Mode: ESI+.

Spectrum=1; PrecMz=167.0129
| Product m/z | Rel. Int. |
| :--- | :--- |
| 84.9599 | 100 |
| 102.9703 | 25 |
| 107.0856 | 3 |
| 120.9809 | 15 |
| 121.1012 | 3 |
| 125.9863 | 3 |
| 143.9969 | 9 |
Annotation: Likely inorganic or metal-containing ion. RT 39 s.

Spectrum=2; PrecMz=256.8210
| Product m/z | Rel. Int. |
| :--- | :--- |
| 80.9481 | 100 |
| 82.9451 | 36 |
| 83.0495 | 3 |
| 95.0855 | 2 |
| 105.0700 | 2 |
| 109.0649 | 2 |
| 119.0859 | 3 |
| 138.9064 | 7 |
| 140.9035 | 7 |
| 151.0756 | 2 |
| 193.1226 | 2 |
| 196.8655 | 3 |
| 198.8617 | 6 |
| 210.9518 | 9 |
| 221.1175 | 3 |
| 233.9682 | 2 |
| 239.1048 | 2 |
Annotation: Likely inorganic or metal-containing ion. RT 40 s.

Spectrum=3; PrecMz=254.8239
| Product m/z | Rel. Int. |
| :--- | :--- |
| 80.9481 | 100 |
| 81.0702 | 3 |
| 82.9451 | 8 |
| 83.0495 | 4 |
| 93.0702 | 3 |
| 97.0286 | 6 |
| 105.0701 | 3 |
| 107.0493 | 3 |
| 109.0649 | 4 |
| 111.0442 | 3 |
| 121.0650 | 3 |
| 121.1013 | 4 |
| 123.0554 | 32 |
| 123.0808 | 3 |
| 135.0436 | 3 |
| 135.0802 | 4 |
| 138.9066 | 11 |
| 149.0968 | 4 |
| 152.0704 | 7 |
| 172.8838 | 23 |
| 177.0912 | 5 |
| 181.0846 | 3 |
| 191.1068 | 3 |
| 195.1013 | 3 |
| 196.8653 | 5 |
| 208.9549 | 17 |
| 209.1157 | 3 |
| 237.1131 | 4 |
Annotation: Likely inorganic or metal-containing ion. RT 40 s.

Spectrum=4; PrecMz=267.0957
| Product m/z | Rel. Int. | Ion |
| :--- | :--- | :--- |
| 80.9482 | 6 |  |
| 89.0600 | 8 | C4H9O2+ |
| 101.0601 | 6 | C5H9O2+ |
| 103.0390 | 29 | C4H7O3+ |
| 104.0422 | 11 |  |
| 107.0857 | 7 | C8H11+ |
| 117.0548 | 8 | C5H9O3+ |
| 119.0858 | 7 | C9H11+ |
| 122.0716 | 13 |  |
| 123.0803 | 8 | C8H11O+ |
| 133.1015 | 7 | C10H13+ |
| 161.0965 | 6 |  |
| 164.9208 | 27 |  |
| 166.8669 | 43 |  |
| 170.0818 | 7 | C8H12NO3+ |
| 175.1126 | 7 |  |
| 189.0917 | 6 |  |
| 192.0631 | 6 | C8H11NNaO3+ |
| 207.1020 | 7 |  |
| 225.9045 | 8 |  |
| 231.1386 | 7 |  |
| 237.1360 | 7 |  |
| 239.1510 | 9 |  |
| 243.9151 | 23 |  |
| 249.0851 | 100 | C10H14N2NaO4+ |
| 249.1113 | 6 |  |
| 249.1499 | 6 |  |
| 267.0985 | 56 | precursor |
Annotation: Tentative composition C10H16N2NaO5+. RT 41 s.

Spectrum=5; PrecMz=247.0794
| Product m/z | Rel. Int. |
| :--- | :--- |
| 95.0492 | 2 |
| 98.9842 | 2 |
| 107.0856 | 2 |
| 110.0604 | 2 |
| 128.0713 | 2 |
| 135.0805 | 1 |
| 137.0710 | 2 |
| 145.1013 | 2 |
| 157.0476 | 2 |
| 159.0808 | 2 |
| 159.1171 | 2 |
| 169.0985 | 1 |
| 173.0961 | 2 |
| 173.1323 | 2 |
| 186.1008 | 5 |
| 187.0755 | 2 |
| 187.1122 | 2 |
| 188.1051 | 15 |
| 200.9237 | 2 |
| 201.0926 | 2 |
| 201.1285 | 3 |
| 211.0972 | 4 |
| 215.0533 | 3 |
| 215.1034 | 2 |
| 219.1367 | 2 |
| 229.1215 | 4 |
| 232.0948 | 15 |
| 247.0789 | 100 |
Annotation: Neutral losses: CH4O to 215.0533. Small ions: 159.1171 C12H15+, 145.1013 C11H13+, 137.0710 C7H9N2O+, 135.0805 C9H11O+, 110.0604 C6H8NO+, 107.0856 C8H11+, 95.0492 C6H7O+. No formula scored well. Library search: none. RT 42 s.

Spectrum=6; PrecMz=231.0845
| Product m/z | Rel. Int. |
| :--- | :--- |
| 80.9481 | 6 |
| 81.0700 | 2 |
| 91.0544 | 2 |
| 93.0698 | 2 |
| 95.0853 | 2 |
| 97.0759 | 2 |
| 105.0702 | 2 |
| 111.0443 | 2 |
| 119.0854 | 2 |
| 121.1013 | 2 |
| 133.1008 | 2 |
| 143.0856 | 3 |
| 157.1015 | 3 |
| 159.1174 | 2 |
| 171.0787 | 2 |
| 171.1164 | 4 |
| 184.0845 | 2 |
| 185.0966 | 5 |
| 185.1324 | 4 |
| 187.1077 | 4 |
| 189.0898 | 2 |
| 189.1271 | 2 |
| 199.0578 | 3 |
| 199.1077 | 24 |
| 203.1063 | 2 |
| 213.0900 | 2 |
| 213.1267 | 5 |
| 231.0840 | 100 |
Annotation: Tentative composition C8H16NaO6+. A better scan would help confirm this. RT 43 s.

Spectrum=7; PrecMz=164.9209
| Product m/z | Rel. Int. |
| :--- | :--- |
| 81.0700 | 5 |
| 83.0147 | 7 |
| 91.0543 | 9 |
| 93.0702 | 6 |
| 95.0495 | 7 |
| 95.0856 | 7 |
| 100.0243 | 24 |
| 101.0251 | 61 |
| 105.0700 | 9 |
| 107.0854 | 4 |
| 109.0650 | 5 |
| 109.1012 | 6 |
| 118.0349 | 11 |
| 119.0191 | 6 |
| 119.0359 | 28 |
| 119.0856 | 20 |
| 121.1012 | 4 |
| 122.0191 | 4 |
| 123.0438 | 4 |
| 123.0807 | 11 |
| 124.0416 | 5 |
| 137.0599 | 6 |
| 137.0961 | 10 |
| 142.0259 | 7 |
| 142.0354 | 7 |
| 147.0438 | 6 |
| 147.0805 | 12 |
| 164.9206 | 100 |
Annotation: No formula scored well. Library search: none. RT 44 s.

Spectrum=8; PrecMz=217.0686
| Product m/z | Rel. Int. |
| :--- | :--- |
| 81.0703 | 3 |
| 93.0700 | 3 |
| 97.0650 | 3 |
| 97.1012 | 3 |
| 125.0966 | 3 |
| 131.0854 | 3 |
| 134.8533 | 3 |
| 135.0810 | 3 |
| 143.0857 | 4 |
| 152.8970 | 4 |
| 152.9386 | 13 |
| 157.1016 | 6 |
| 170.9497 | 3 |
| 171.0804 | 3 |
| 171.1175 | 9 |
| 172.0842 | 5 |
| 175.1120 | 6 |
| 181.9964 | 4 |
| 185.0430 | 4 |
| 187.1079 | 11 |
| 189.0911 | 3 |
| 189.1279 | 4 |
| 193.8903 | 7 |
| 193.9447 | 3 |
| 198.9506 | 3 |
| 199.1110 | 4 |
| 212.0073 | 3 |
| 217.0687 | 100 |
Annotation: Tentative composition C7H14NaO6+. A better scan would help confirm this. RT 47 s.

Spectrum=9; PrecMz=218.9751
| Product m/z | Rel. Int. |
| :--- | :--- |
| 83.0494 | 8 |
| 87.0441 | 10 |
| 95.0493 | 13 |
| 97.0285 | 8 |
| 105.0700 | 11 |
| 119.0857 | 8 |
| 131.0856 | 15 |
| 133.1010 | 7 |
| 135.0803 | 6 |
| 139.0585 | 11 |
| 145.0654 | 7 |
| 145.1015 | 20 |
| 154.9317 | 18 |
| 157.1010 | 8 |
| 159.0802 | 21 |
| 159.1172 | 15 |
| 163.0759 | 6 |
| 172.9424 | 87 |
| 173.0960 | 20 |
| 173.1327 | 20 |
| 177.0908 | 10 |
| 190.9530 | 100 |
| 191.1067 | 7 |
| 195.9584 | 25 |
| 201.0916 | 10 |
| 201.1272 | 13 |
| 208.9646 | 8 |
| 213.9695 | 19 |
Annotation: Likely inorganic or metal-containing ion. A better scan would help confirm this. RT 51 s.

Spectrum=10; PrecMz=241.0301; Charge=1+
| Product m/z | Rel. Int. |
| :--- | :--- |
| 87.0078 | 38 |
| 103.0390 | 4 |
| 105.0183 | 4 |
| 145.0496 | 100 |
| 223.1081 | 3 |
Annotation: Small ions: 145.0496 C6H9O4+, 87.0078 C3H3O3+. No formula scored well. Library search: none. RT 52 s.

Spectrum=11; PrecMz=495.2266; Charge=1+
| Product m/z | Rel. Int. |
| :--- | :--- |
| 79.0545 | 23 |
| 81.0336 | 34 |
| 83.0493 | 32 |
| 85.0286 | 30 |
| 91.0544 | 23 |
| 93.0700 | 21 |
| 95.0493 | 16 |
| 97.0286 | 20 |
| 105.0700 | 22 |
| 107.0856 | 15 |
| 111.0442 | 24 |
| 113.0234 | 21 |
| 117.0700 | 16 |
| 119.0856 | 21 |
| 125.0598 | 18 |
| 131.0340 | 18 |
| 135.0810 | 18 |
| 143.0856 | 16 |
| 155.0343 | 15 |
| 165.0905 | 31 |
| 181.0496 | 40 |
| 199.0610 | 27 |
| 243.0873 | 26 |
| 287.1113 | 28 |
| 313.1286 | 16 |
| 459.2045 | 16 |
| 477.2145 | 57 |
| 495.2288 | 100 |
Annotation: Small ions: 155.0343 C7H7O4+, 143.0856 C11H11+, 135.0810 C9H11O+, 131.0340 C5H7O4+, 125.0598 C7H9O2+, 119.0856 C9H11+, 117.0700 C9H9+, 113.0234 C5H5O3+, 111.0442 C6H7O2+, 107.0856 C8H11+, 105.0700 C8H9+, 97.0286 C5H5O2+, 95.0493 C6H7O+, 93.0700 C7H9+, 91.0544 C7H7+, 85.0286 C4H5O2+, 83.0493 C5H7O+, 81.0336 C5H5O+, 79.0545 C6H7+. Commonly read as 91.0544 (benzyl or tropylium), though other structures fit. No formula scored well. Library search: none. RT 54 s.

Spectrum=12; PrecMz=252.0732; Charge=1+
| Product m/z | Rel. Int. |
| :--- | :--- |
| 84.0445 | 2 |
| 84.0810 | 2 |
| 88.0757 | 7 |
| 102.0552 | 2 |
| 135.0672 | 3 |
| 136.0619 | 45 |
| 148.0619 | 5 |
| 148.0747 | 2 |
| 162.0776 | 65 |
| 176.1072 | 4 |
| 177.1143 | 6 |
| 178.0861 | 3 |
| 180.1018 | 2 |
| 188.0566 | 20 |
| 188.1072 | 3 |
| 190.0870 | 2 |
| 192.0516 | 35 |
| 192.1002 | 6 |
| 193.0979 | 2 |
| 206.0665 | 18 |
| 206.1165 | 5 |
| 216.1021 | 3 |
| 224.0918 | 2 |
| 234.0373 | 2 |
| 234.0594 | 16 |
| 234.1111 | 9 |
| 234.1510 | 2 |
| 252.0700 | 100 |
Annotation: Neutral losses: C2H4O2 to 192.0516, CH2O2 + H2O to 188.0566. Candidate ion formulas, none certain: C9H10N5O4+ (score 0.79, explains 51%). The first would be C9H9N5O4 as [M+H]+. Assuming C9H10N5O4+: fragment formulas: 206.0665 C8H8N5O2+, 192.0516 C7H6N5O2+, 188.0566 C8H6N5O+, 162.0776 C7H8N5+, 148.0619 C6H6N5+, 136.0619 C5H6N5+, 135.0672 C6H7N4+. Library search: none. RT 56 s.

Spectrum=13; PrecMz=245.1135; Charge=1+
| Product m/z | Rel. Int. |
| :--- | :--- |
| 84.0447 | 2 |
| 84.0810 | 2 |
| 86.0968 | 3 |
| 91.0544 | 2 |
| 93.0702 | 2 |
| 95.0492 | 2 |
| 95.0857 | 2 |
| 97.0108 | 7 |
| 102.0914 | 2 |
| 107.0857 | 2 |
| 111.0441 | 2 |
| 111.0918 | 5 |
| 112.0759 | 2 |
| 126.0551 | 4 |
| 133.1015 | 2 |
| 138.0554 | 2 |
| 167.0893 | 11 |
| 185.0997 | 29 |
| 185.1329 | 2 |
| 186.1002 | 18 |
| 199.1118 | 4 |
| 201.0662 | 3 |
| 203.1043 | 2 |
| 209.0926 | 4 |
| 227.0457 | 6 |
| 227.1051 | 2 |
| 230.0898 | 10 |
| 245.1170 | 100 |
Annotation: Neutral losses: 2 H2O to 209.0926. Small ions: 138.0554 C7H8NO2+, 133.1015 C10H13+, 126.0551 C6H8NO2+, 112.0759 C6H10NO+, 111.0918 C6H11N2+, 111.0441 C6H7O2+, 107.0857 C8H11+, 102.0914 C5H12NO+, 95.0857 C7H11+, 95.0492 C6H7O+, 93.0702 C7H9+, 91.0544 C7H7+, 86.0968 C5H12N+, 84.0810 C5H10N+, 84.0447 C4H6NO+. No formula scored well. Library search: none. RT 56 s.

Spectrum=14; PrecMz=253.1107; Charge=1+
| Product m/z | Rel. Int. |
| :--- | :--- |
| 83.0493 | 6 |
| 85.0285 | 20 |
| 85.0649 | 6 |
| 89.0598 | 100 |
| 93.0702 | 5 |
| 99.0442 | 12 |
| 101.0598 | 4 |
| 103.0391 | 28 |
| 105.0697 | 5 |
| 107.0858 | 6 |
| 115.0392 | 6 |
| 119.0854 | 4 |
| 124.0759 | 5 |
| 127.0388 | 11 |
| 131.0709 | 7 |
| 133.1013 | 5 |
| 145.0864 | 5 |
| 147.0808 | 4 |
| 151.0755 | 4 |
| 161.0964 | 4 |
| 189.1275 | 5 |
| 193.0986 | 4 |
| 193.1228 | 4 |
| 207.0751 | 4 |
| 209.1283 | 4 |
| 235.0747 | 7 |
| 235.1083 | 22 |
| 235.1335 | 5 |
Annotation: Small ions: 145.0864 C7H13O3+, 133.1013 C10H13+, 107.0858 C8H11+, 103.0391 C4H7O3+, 89.0598 C4H9O2+, 85.0649 C5H9O+, 83.0493 C5H7O+. Commonly read as 89.0598 (polyethylene glycol unit), though other structures fit. Candidate ion formulas, none certain: C10H21O5S+ (score 0.10, explains 74%). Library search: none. RT 57 s.

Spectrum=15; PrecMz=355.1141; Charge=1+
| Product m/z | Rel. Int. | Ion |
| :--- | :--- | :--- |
| 111.0444 | 2 |  |
| 122.0712 | 3 |  |
| 138.0550 | 2 |  |
| 175.0871 | 3 | C10H11N2O+ |
| 219.1129 | 2 |  |
| 229.0979 | 8 | C13H13N2O2+ |
| 245.0921 | 3 |  |
| 247.1080 | 7 | C13H15N2O3+ |
| 255.0778 | 2 |  |
| 257.0928 | 5 | C14H13N2O3+ |
| 273.0869 | 7 | C14H13N2O4+ |
| 275.1031 | 14 | C14H15N2O4+ |
| 277.0820 | 2 |  |
| 291.0980 | 17 | C14H15N2O5+ |
| 292.0827 | 2 |  |
| 293.1131 | 7 | C14H17N2O5+ |
| 295.0933 | 2 |  |
| 308.9011 | 2 |  |
| 309.0729 | 2 |  |
| 309.1089 | 7 | C14H17N2O6+ |
| 309.1430 | 2 |  |
| 311.1277 | 3 |  |
| 319.0934 | 23 | C15H15N2O6+ |
| 319.1292 | 2 |  |
| 337.1032 | 75 | C15H17N2O7+ |
| 337.1389 | 5 |  |
| 338.0891 | 3 |  |
| 355.1139 | 100 | precursor |
Annotation: Ion C15H19N2O8+, likely [M+H]+ of C15H18N2O8; structure open. RT 57 s.
Chance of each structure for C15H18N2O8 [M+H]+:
0.08 O=C(O)CCCC(NC=CC1=CC(C(=O)O)=NC(C(=O)O)C1)C(=O)O (in silico)
0.04 Nc1c(CC(=O)O)c(N)c(CC(=O)O)c(CC(=O)O)c1CCC(=O)O
0.03 Nc1c(CCC(=O)O)c(CC(=O)O)c(N)c(CC(=O)O)c1CC(=O)O
0.85 not listed

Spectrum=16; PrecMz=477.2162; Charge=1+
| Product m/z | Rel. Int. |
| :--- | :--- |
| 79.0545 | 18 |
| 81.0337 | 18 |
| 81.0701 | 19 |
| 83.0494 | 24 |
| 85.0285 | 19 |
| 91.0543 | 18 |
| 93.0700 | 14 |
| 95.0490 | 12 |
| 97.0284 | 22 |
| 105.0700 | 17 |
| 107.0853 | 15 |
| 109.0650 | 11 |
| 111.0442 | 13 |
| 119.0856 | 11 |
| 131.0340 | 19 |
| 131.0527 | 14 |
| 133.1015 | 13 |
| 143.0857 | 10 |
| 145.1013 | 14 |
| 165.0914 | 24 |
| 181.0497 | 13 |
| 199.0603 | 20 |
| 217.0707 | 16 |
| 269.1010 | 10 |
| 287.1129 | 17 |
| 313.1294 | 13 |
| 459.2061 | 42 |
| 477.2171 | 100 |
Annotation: Neutral losses: H2O to 459.2061. Small ions: 165.0914 C10H13O2+, 145.1013 C11H13+, 143.0857 C11H11+, 133.1015 C10H13+, 131.0340 C5H7O4+, 119.0856 C9H11+, 111.0442 C6H7O2+, 109.0650 C7H9O+, 107.0853 C8H11+, 105.0700 C8H9+, 97.0284 C5H5O2+, 95.0490 C6H7O+, 93.0700 C7H9+, 91.0543 C7H7+, 85.0285 C4H5O2+, 83.0494 C5H7O+, 81.0701 C6H9+, 81.0337 C5H5O+, 79.0545 C6H7+. Commonly read as 91.0543 (benzyl or tropylium), though other structures fit. Candidate ion formulas, none certain: C17H34N4NaO10+ (score 0.27, explains 96%). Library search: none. RT 57 s.

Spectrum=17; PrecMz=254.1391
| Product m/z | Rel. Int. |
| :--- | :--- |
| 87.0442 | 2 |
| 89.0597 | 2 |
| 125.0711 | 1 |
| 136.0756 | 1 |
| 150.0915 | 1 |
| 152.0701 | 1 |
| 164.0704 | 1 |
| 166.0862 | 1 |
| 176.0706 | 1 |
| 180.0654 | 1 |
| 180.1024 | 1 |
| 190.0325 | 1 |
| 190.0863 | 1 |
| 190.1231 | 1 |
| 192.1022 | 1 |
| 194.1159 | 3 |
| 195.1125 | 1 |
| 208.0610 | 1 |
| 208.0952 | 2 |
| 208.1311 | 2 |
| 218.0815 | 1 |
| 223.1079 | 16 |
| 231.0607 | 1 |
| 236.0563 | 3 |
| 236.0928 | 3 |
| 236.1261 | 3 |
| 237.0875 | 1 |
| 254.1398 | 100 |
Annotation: Tentative composition C13H20NO4+. Another ion of the same compound would help confirm this. RT 58 s.

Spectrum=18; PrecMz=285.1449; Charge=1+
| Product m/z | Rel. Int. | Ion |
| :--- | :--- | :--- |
| 107.0856 | 1 | C8H11+ |
| 109.0648 | 1 | C7H9O+ |
| 124.0756 | 1 | C7H10NO+ |
| 128.0705 | 1 | C6H10NO2+ |
| 138.0551 | 1 | C7H8NO2+ |
| 138.0914 | 1 | C8H12NO+ |
| 152.0567 | 2 |  |
| 153.0609 | 2 |  |
| 166.0862 | 1 | C9H12NO2+ |
| 177.1024 | 1 | C10H13N2O+ |
| 178.0861 | 1 | C10H12NO2+ |
| 193.0971 | 1 | C10H13N2O2+ |
| 195.1127 | 1 | C10H15N2O2+ |
| 197.0922 | 11 | C9H13N2O3+ |
| 217.0975 | 1 | C12H13N2O2+ |
| 223.1076 | 1 | C11H15N2O3+ |
| 224.1157 | 4 | C11H16N2O3+• |
| 225.1236 | 5 | C11H17N2O3+ (piece *N=C1CC(O)(CO)CC(NC=CC)=C1OC) |
| 226.1276 | 2 |  |
| 239.1025 | 8 | C11H15N2O4+ |
| 239.1392 | 5 | C12H19N2O3+ |
| 249.1235 | 1 | C13H17N2O3+ |
| 252.1107 | 7 | C12H16N2O4+• |
| 253.1180 | 2 | C12H17N2O4+ |
| 267.0968 | 2 |  |
| 267.1367 | 2 |  |
| 270.1212 | 13 | C12H18N2O5+• |
| 285.1448 | 100 | precursor |
Annotation: [M+H]+ of C13H20N2O5, probably Palythene, CC=CNC1=C(OC)C(=NCC(=O)O)CC(O)(CO)C1. Class: Carboxylic acids and derivatives. RT 59 s.
Chance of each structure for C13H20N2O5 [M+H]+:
0.75 Palythene, CC=CNC1=C(OC)C(=NCC(=O)O)CC(O)(CO)C1
0.25 not listed

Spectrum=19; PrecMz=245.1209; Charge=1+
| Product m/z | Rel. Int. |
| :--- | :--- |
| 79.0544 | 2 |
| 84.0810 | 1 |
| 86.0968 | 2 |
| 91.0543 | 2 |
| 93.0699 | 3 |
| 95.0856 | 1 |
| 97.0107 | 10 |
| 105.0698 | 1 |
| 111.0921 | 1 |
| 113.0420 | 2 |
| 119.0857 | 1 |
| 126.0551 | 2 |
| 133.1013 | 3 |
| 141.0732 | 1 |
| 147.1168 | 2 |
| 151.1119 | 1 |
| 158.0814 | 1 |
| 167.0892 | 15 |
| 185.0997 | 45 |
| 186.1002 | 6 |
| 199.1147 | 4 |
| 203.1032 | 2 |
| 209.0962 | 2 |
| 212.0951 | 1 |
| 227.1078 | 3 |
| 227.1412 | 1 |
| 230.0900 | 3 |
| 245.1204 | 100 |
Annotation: Neutral losses: C2H4O2 to 185.0997. Candidate ion formulas, none certain: C12H21O3S+ (score 0.84, explains 68%). Assuming C12H21O3S+: fragment formulas: 199.1147 C11H19OS+, 185.0997 C10H17OS+, 167.0892 C10H15S+, 133.1013 C10H13+, 113.0420 C6H9S+, 97.0107 C5H5S+, 93.0699 C7H9+. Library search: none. RT 59 s.

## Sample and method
Source given for the study: environmental samples
Mass spectrometer: Q Exactive
Material: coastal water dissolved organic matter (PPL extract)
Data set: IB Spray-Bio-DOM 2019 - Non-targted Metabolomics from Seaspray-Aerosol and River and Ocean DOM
